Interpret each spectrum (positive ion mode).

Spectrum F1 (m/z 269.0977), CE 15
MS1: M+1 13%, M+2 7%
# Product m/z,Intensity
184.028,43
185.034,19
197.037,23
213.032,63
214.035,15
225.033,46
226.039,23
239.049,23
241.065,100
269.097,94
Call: Tentative composition C17H17OS+. This scan alone may not settle the call. Much of the strong signal is not assigned to this ion. Observed at 13.2 min.

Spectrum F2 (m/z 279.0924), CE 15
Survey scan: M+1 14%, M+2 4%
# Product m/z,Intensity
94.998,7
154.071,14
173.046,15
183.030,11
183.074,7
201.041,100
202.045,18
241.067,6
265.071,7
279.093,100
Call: The ion is C18H16OP+. This scan alone may not settle the call. Much of the strong signal is not assigned to this ion. Observed at 13.2 min.

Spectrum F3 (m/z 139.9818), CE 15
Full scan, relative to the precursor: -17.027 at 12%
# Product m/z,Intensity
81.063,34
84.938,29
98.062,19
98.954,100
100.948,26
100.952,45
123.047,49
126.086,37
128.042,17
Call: Likely inorganic or metal-containing ion. This scan alone may not settle the call. Observed at 13.2 min.

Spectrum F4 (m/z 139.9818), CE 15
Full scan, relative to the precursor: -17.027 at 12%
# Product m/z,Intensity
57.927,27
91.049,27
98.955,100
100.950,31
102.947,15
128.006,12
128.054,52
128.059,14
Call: Likely inorganic or metal-containing ion. Observed at 13.2 min.

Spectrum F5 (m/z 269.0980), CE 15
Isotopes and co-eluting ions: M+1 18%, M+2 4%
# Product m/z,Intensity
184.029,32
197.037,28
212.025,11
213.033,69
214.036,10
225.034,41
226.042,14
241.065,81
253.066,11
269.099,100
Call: Tentative composition C17H17OS+. This scan alone may not settle the call. Observed at 13.2 min.

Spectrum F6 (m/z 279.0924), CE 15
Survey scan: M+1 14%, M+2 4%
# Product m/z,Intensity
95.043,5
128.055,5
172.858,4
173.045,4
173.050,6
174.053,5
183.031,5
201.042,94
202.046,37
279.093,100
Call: Likely Triphenylphosphine oxide, O=P(c1ccccc1)(c1ccccc1)c1ccccc1 (C18H15OP, [M+H]+). Much of the strong signal is not assigned to this ion. Observed at 13.2 min.

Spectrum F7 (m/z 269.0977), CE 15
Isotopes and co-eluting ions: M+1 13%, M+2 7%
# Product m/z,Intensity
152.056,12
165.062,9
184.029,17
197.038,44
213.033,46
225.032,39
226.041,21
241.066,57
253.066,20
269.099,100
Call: Tentative composition C17H17OS+. This scan alone may not settle the call. Much of the strong signal is not assigned to this ion. Observed at 13.2 min.

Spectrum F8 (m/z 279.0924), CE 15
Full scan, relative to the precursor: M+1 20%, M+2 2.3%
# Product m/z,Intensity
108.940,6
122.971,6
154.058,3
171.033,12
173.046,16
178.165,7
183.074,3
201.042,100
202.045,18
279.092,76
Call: Likely Triphenylphosphine oxide, O=P(c1ccccc1)(c1ccccc1)c1ccccc1 (C18H15OP, [M+H]+). Much of the strong signal is not assigned to this ion. Observed at 13.2 min.

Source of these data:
Instrument: Waters SYNAPT G2-S
